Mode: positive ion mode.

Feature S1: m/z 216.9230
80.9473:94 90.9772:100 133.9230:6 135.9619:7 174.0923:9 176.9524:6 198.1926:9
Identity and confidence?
Reads as salt cluster ion (C2H2O4ClNa4+). Observed at 826 s.

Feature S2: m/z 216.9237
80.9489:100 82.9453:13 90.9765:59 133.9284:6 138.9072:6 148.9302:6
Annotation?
Reads as salt cluster ion (C2O2ClF3Na3+). Observed at 827 s.

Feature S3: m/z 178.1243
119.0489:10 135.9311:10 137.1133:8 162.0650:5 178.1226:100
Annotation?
Ion formula probably C11H16NO+. This scan alone may not settle the call. Observed at 828 s.

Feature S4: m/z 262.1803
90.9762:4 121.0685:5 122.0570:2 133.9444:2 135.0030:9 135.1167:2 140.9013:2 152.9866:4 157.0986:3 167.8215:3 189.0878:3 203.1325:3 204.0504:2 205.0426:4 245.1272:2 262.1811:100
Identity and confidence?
Ion formula probably C16H24NO2+. Observed at 830 s.

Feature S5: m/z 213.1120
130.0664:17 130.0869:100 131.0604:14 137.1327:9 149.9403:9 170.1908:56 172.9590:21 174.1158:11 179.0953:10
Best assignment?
By mass alone: 137.1327 C10H17+, 130.0664 C9H8N+. Possible markers: 130.0664 (indole methylene). Observed at 831 s.

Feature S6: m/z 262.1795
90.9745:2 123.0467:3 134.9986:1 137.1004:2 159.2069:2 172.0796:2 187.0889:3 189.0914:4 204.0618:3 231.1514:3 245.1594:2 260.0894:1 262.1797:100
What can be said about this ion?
Ion formula probably C16H24NO2+. Observed at 831 s.

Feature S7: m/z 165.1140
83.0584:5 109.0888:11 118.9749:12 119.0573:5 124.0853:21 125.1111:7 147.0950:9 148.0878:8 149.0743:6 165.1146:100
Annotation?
Ion formula probably C8H13N4+. Observed at 835 s.

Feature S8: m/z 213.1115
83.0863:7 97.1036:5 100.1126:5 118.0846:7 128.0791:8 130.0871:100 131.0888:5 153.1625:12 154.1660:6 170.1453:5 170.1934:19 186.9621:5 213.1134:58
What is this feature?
By mass alone: 83.0863 C6H11+. Observed at 835 s.

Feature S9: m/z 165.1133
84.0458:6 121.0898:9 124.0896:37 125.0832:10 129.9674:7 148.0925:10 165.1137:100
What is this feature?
Ion formula probably C8H13N4+. This scan alone may not settle the call. Observed at 842 s.

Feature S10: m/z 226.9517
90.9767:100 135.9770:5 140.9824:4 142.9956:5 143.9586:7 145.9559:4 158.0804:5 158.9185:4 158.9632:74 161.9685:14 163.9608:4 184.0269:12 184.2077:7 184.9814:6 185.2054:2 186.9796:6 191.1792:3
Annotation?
Likely inorganic or metal-containing ion. Observed at 847 s.

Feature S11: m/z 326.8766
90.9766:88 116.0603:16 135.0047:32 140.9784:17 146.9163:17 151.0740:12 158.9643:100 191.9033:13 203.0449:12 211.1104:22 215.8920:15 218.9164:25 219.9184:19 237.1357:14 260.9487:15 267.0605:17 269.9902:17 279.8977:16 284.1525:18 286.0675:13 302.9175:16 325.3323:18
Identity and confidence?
Likely inorganic or metal-containing ion. This scan alone may not settle the call. Observed at 847 s.

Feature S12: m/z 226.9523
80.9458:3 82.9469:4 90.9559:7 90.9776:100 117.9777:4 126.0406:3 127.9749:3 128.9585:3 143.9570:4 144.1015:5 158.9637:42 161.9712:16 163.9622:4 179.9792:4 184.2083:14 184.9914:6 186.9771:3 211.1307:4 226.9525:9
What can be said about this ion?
Likely inorganic or metal-containing ion. Observed at 848 s.

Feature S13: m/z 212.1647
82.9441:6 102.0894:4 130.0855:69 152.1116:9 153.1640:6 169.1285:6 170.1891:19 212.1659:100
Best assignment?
Ion C12H22NO2+, likely [M+H]+ of C12H21NO2; structure open. This scan alone may not settle the call. Observed at 849 s.
Assigned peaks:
- 130.0855 C6H12NO2+
- 153.1640 C11H21+
- 212.1659 precursor
Ranked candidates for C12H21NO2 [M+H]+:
- 0.41 1-(cyclohexylamino)cyclopentane-1-carboxylic acid, O=C(O)C1(NC2CCCCC2)CCCC1
- 0.03 cyclohexyl piperidine-2-carboxylate, O=C(OC1CCCCC1)C1CCCCN1
- 0.56 not listed

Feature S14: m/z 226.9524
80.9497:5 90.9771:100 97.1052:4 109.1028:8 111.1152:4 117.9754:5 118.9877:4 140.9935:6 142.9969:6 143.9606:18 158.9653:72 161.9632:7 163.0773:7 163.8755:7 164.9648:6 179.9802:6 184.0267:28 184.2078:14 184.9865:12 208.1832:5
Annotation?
Likely inorganic or metal-containing ion. Observed at 850 s.

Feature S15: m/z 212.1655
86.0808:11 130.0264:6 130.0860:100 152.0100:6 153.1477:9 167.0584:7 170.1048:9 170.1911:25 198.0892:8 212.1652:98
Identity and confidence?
Ion formula probably C12H22NO2+. Observed at 851 s.
Assigned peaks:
- 130.0860 C6H12NO2+
- 212.1652 precursor

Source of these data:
Organism or sample type: Mus musculus
Mass spectrometer: Bruker impact HD (Q-TOF)
Study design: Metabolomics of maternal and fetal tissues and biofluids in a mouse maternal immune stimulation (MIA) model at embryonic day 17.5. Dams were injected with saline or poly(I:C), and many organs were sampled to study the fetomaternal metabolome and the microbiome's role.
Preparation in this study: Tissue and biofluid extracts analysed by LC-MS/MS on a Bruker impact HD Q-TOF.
Run details: time: embryonic day 17.5
Study: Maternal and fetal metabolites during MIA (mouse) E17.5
Keywords: Microbiome, pregnancy, fetomaternal
